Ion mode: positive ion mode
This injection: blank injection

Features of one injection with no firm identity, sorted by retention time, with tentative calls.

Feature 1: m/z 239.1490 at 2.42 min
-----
81.0700	18 "C6H9+ loss of C4H14O6",
89.0598	100 "C4H9O2+ loss of C6H14O4",
95.0491	13 "C6H7O+ loss of C4H16O5",
95.0858	31 "C7H11+ loss of C3H12O6",
105.0336	12 "C7H5O+ loss of C3H18O5",
109.1013	12 "C8H13+ loss of C2H10O6",
133.0860	55 "C6H13O3+ loss of C4H10O3",
153.0914	7 "C9H13O2+ loss of CH10O4",
221.1173	7,
239.1484	13 "C10H23O6+ (precursor)"
-----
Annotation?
Likely pentaethylene glycol, OCCOCCOCCOCCOCCO (C10H22O6, [M+H]+). Class: Organooxygen compounds.
Candidates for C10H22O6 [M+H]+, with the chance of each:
pentaethylene glycol, OCCOCCOCCOCCOCCO (0.71)
other (0.29)

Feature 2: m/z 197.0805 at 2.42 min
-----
95.0492	20 "C6H7O+ loss of C4H6O3",
105.0338	28 "C7H5O+ loss of C3H8O3",
125.0601	28 "C7H9O2+ loss of C3H4O2",
137.0597	39 "C8H9O2+ loss of C2H4O2",
151.0391	100 "C8H7O3+ loss of C2H6O",
151.0758	18 "C9H11O2+ loss of CH2O2",
151.1124	11,
179.0704	45 "C10H11O3+ loss of H2O",
179.1070	23,
197.0802	21 "C10H13O4+ (precursor)"
-----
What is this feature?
[M+H]+ of C10H12O4; a weak lead is beta-Hydroxypropiovanillone, COc1cc(C(=O)CCO)ccc1O or something close to it. Class: Organooxygen compounds.
Candidates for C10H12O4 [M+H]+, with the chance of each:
beta-Hydroxypropiovanillone, COc1cc(C(=O)CCO)ccc1O (0.33)
3-hydroxy-1-(3-hydroxy-4-methoxyphenyl)propan-1-one, COc1ccc(C(=O)CCO)cc1O (0.03)
other (0.64)

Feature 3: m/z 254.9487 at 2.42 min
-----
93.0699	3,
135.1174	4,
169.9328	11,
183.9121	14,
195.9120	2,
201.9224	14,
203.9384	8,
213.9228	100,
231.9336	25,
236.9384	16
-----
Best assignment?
Likely inorganic or metal-containing ion.

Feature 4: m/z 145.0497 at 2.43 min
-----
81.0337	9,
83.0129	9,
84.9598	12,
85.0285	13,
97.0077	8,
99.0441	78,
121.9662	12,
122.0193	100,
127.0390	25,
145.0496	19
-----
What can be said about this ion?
The ion is C6H9O4+.

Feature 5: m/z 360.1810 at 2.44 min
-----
104.9293	2,
105.0335	46 "C7H5O+",
149.0604	15 "C9H9O2+",
163.0756	100 "C10H11O2+ loss of C10H15NO3",
242.9156	3,
274.2421	3,
336.8952	6
-----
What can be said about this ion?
Ion formula probably C20H26NO5+.
Candidates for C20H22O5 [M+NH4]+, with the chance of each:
Di(propylene glycol) dibenzoate, CC(COCC(C)OC(=O)c1ccccc1)OC(=O)c1ccccc1 (0.29)
2-(2-benzoyloxypropoxy)propyl benzoate, CC(COC(=O)c1ccccc1)OCC(C)OC(=O)c1ccccc1 (0.19)
2-(1-benzoyloxypropan-2-yloxy)propyl benzoate, CC(COC(=O)c1ccccc1)OC(C)COC(=O)c1ccccc1 (0.06)
3-(3-benzoyloxypropoxy)propyl benzoate, O=C(OCCCOCCCOC(=O)c1ccccc1)c1ccccc1 (0.04)
other (0.42)

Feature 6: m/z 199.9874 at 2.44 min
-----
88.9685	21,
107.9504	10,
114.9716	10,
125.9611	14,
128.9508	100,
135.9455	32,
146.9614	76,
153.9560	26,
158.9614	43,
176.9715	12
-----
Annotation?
Likely inorganic or metal-containing ion.

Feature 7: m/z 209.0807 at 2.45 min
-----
121.0651	17 "C8H9O+ loss of C3H4O3",
123.0804	14 "C8H11O+ loss of C3H2O3",
145.0284	14 "C9H5O2+ loss of C2H8O2",
149.0598	15 "C9H9O2+ loss of C2H4O2",
151.1117	13,
177.0546	39 "C10H9O3+ loss of CH4O",
185.9278	30,
191.0703	15 "C11H11O3+ loss of H2O",
203.9385	100,
209.0803	29 "C11H13O4+ (precursor)"
-----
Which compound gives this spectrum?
The ion is C11H13O4+. This scan alone may not settle the call.
Candidates, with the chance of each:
Sinapaldehyde, COc1cc(C=CC=O)cc(OC)c1O as [M+H]+ (0.14)
Genipin, COC(=O)C1=COC(O)C2C(CO)=CCC12 as [M+H-H2O]+ (0.08)
other (0.78)

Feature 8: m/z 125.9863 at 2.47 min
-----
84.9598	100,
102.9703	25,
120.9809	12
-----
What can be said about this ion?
Probably not a sample metabolite as such: calcium adduct ion, CaC3H4NO2+.
